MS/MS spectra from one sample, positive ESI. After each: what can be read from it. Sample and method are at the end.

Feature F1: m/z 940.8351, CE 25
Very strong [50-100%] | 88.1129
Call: Ion formula probably C60H110NO6+. Confidence 0.82. Eluted at 967 s.

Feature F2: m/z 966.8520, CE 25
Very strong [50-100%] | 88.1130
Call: Ion formula probably C62H112NO6+. Confidence 0.81. Eluted at 973 s.

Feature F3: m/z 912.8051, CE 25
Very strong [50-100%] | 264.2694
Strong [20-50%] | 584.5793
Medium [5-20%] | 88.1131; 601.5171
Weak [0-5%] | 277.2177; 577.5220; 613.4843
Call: Ion formula probably C58H106NO6+. Eluted at 970 s.

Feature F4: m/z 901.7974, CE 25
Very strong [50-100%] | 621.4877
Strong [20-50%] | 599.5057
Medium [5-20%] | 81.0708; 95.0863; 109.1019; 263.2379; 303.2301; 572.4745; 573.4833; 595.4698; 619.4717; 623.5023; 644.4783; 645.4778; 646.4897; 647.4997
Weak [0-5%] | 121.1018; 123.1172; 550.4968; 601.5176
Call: Ion formula probably C56H105N2O6+. This ion alone may not settle the call. Confidence 0.82. The spectrum may be mixed. Eluted at 971 s.
Peak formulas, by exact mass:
  81.0708 = C6H9+
  95.0863 = C7H11+
  109.1019 = C8H13+
  123.1172 = C9H15+
  303.2301 = C15H31N2O4+
  599.5057 = C34H67N2O6+
  619.4717 = C36H63N2O6+
  621.4877 = C36H65N2O6+
  623.5023 = C36H67N2O6+

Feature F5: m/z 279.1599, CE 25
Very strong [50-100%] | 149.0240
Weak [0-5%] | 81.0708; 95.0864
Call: Likely formula C16H22O4 ([M+H]+, ion C16H23O4+). Confidence 0.98. Eluted at 972 s.
Peak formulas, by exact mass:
  81.0708 = C6H9+
  95.0864 = C7H11+
  149.0240 = C8H5O3+
Chance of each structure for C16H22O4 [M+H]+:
  Dibutyl phthalate, CCCCOC(=O)c1ccccc1C(=O)OCCCC: 0.30
  Diisobutyl phthalate, CC(C)COC(=O)c1ccccc1C(=O)OCC(C)C: 0.07
  MEHP, CCCCC(CC)COC(=O)c1ccccc1C(=O)O: 0.05
  not listed: 0.58

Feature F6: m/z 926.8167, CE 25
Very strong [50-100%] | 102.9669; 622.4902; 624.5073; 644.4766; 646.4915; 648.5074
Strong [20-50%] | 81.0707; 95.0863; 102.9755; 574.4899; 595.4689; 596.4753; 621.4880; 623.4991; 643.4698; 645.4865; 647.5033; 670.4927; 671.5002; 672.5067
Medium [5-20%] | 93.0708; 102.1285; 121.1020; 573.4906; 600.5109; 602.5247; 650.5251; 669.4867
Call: Ion formula probably C59H108NO6+. A better scan would help confirm this. The spectrum may be mixed. Eluted at 968 s.

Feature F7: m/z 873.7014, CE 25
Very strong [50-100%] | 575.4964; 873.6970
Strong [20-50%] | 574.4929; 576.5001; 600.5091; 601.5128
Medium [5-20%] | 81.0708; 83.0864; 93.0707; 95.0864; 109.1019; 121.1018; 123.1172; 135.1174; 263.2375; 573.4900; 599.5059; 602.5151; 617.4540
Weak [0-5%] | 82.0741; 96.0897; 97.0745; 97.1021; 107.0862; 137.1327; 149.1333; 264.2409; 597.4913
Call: Composition C55H94NaO6+; not identified further. This ion alone may not settle the call. The spectrum may be mixed. Eluted at 966 s.

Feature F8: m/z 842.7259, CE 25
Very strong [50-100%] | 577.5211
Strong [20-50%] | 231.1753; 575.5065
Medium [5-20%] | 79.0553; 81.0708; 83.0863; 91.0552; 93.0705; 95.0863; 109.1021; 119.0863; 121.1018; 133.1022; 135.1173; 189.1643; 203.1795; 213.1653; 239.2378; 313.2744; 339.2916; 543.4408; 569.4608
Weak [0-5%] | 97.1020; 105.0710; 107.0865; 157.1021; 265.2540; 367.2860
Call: Composition C53H96NO6+; not identified further. Confidence 0.96. Eluted at 970 s.
Peak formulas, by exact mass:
  79.0553 = C6H7+
  81.0708 = C6H9+
  83.0863 = C6H11+
  91.0552 = C7H7+
  93.0705 = C7H9+
  95.0863 = C7H11+
  97.1020 = C7H13+
  105.0710 = C8H9+
  107.0865 = C8H11+
  109.1021 = C8H13+
  119.0863 = C9H11+
  133.1022 = C10H13+
  135.1173 = C10H15+
  157.1021 = C12H13+
  213.1653 = C16H21+
  231.1753 = C16H23O+
  265.2540 = C18H33O+
  339.2916 = C21H39O3+
  367.2860 = C22H39O4+
  569.4608 = C37H61O4+
  575.5065 = C37H67O4+

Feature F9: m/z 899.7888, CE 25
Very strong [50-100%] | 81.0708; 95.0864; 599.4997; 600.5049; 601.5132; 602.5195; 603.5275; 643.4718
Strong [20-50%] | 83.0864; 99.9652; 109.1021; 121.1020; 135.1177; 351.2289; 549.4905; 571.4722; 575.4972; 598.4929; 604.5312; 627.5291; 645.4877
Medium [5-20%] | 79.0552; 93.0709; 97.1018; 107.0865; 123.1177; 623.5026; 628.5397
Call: Ion formula probably C56H103N2O6+. This ion alone may not settle the call. Confidence 0.85. Eluted at 973 s.
Peak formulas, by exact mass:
  79.0552 = C6H7+
  81.0708 = C6H9+
  83.0864 = C6H11+
  93.0709 = C7H9+
  95.0864 = C7H11+
  97.1018 = C7H13+
  107.0865 = C8H11+
  109.1021 = C8H13+
  123.1177 = C9H15+
  135.1177 = C10H15+
  549.4905 = C35H65O4+
  571.4722 = C32H63N2O6+
  575.4972 = C36H65NO4+•
  600.5049 = C38H66NO4+
  601.5132 = C38H67NO4+•
  602.5195 = C38H68NO4+
  603.5275 = C38H69NO4+•
  623.5026 = C36H67N2O6+
  627.5291 = C40H69NO4+•
  645.4877 = C38H65N2O6+

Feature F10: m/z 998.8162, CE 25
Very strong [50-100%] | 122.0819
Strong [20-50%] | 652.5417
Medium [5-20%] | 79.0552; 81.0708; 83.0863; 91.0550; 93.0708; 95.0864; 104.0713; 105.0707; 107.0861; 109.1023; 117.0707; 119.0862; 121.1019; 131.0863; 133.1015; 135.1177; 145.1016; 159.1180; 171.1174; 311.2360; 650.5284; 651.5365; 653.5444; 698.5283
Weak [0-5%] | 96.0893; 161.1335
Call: Ion formula probably C65H106NO6+. Likely class: Glycerolipids. What was isolated is the M+2 isotope of that ion. Confidence 0.83. Eluted at 965 s.

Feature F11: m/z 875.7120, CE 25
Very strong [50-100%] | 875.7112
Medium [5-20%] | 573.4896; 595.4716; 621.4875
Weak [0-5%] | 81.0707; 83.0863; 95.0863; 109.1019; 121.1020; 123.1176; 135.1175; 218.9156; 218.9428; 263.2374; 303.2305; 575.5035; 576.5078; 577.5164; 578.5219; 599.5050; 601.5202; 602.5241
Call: Low-mass fragments fit 123.1176 C9H15+, 109.1019 C8H13+, 95.0863 C7H11+, 81.0707 C6H9+. Eluted at 966 s.

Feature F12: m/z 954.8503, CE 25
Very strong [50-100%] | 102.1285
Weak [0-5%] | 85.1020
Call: Ion formula probably C61H112NO6+. Confidence 0.77. Eluted at 967 s.
Peak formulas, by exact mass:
  85.1020 = C6H13+

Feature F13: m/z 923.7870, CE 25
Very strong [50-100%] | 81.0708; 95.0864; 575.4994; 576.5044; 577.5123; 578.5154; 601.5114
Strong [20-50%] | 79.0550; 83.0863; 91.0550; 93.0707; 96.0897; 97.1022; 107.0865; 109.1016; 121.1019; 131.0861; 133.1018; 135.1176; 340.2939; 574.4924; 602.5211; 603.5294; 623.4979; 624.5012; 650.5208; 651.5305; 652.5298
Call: Ion formula probably C58H103N2O6+. This ion alone may not settle the call. Confidence 0.66. Eluted at 969 s.
Peak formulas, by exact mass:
  79.0550 = C6H7+
  81.0708 = C6H9+
  83.0863 = C6H11+
  91.0550 = C7H7+
  93.0707 = C7H9+
  95.0864 = C7H11+
  97.1022 = C7H13+
  107.0865 = C8H11+
  109.1016 = C8H13+
  131.0861 = C10H11+
  133.1018 = C10H13+
  135.1176 = C10H15+
  574.4924 = C39H62N2O+•
  575.4994 = C39H63N2O+
  576.5044 = C36H66NO4+
  577.5123 = C39H65N2O+
  601.5114 = C38H67NO4+•
  602.5211 = C38H68NO4+
  603.5294 = C41H67N2O+
  623.4979 = C40H65NO4+•
  650.5208 = C42H68NO4+

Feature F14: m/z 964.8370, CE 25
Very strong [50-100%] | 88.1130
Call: Ion formula probably C62H110NO6+. A better scan would help confirm this. Confidence 0.71. Eluted at 973 s.
Peak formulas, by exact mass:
  88.1130 = C5H14N+

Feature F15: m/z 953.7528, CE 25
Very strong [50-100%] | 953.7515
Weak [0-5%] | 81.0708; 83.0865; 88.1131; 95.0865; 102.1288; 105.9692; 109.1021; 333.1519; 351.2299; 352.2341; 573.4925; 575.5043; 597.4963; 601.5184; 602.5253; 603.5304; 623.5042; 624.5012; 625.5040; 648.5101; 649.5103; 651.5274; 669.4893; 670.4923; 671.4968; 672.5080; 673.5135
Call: Ion formula probably C61H100NaO6+. What was isolated is the M+2 isotope of that ion. Eluted at 974 s.

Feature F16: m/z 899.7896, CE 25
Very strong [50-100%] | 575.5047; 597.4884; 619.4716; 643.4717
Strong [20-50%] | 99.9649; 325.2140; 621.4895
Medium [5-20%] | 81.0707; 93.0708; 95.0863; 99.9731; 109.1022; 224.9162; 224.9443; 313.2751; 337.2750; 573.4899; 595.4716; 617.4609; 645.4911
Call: Ion formula probably C57H104NO6+. What was isolated is the M+1 isotope of that ion. The spectrum may be mixed. Eluted at 966 s.

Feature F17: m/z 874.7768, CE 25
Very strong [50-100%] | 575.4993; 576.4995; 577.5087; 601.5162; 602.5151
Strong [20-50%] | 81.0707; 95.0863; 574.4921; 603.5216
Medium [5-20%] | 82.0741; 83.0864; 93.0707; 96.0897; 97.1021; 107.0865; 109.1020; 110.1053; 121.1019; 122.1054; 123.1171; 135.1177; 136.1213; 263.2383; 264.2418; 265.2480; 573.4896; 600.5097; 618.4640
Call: Ion formula probably C55H102NO6+. What was isolated is the M+2 isotope of that ion. Eluted at 968 s.

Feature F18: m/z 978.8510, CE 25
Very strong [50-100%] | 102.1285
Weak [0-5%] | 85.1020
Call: Ion formula probably C63H112NO6+. Confidence 0.84. Eluted at 966 s.
Peak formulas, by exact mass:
  85.1020 = C6H13+

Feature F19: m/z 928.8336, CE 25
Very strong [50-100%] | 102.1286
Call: Ion formula probably C59H110NO6+. A better scan would help confirm this. Confidence 0.74. Eluted at 972 s.

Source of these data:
Sample origin: Mus musculus
Mass spectrometer: Thermo Q Exactive Plus Orbitrap
Study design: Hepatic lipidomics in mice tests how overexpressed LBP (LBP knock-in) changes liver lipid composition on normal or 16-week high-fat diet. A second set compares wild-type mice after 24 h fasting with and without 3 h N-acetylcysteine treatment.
Material: liver
Treatment: high-fat diet
Genotype: LBP overexpression knock-in (LBP KI/KI)
Method: positive mode, reversed phase C18
Time: 16 weeks
Study: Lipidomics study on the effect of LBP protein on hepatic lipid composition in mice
